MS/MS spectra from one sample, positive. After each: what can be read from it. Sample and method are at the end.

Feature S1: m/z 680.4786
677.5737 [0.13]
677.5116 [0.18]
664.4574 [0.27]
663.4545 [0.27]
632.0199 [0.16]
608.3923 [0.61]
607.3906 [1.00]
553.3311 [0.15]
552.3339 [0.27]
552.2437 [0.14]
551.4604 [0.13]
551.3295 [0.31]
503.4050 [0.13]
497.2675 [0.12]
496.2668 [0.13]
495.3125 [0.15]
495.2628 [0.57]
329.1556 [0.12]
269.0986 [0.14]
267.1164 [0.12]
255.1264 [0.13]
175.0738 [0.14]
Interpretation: Tentative composition C42H67NO4P+. This scan alone may not settle the call. Observed at 10.4 min.

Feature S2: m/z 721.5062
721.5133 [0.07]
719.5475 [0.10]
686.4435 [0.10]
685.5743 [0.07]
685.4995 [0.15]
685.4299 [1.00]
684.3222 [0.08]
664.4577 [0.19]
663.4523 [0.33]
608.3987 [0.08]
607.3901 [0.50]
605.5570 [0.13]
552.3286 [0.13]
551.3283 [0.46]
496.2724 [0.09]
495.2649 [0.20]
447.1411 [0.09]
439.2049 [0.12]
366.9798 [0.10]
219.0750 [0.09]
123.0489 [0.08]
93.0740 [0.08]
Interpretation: Tentative composition C44H70N2O4P+. This ion alone may not settle the call. Confidence 0.75. Observed at 10.5 min.
Fragment ions: 721.5133 C44H70N2O4P+ precursor; 664.4577 C42H65O4P+•; 663.4523 C42H64O4P+ (loss of C2H6N2); 607.3901 C38H56O4P+; 551.3283 C34H48O4P+; 495.2649 C30H40O4P+; 439.2049 C26H32O4P+

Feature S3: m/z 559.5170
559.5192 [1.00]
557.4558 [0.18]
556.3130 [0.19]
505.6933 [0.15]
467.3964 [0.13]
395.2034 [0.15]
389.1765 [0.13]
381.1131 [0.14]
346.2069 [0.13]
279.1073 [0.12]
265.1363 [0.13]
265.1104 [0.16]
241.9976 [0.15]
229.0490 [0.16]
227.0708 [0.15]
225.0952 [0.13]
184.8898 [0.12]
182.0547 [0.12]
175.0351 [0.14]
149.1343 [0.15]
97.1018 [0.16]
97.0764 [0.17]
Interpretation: Tentative composition C34H68N2NaO2+. This ion alone may not settle the call. Some main peaks are unassigned, so the spectrum may be mixed. Observed at 10.9 min.

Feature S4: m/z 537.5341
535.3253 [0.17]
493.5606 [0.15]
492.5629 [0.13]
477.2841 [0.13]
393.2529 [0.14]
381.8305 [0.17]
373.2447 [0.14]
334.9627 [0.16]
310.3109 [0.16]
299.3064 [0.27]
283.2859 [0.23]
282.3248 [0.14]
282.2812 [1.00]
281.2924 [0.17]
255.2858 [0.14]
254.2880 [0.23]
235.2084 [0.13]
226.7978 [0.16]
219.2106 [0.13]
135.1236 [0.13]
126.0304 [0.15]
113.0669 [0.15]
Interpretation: Tentative composition C34H69N2O2+. Some main peaks are unassigned, so the spectrum may be mixed. Observed at 11.0 min.

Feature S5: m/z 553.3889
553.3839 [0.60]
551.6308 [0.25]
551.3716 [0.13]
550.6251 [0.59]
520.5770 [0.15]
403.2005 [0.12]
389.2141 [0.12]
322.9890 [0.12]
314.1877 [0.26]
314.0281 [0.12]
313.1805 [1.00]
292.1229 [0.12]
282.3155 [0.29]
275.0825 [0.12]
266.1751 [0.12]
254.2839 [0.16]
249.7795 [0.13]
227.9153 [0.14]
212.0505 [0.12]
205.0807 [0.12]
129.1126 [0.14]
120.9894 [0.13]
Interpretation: Tentative composition C33H54NaO5+. This scan alone may not settle the call. Some main peaks are unassigned, so the spectrum may be mixed. Observed at 11.1 min.

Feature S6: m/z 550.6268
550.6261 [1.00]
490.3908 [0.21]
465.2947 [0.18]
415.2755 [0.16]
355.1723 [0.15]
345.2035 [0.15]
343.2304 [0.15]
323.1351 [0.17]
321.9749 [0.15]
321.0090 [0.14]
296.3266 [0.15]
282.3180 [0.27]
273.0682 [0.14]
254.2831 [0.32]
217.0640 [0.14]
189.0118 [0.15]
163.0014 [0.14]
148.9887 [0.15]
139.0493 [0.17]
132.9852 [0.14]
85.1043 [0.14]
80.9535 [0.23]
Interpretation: Tentative composition C38H80N+. Some main peaks are unassigned, so the spectrum may be mixed. Observed at 11.2 min.

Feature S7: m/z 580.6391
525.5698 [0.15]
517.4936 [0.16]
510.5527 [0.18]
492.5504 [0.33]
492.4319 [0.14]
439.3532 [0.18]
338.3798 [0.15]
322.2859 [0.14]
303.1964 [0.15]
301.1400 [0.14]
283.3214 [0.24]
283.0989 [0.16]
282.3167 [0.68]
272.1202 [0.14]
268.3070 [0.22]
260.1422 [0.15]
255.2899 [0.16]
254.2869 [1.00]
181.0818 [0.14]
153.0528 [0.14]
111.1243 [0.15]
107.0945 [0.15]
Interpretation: Tentative composition C39H82NO+. Some main peaks are unassigned, so the spectrum may be mixed. Observed at 11.9 min.

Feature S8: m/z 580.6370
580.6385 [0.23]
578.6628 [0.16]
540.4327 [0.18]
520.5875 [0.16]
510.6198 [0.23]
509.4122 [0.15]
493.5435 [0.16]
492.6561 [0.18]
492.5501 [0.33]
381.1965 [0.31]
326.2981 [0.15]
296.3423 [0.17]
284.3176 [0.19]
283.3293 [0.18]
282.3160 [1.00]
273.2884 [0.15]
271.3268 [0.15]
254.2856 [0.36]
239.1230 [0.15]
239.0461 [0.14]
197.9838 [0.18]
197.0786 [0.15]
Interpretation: Tentative composition C39H82NO+. Some main peaks are unassigned, so the spectrum may be mixed. Observed at 12.9 min.

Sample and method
Sample origin: Mus musculus
Mass spectrometer: maXis
Extract: ethanol-water (9:1)
Method: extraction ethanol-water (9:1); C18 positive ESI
Sex: female
Genotype: germ free
Health: healthy
Data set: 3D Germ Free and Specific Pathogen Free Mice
Tags: mouse
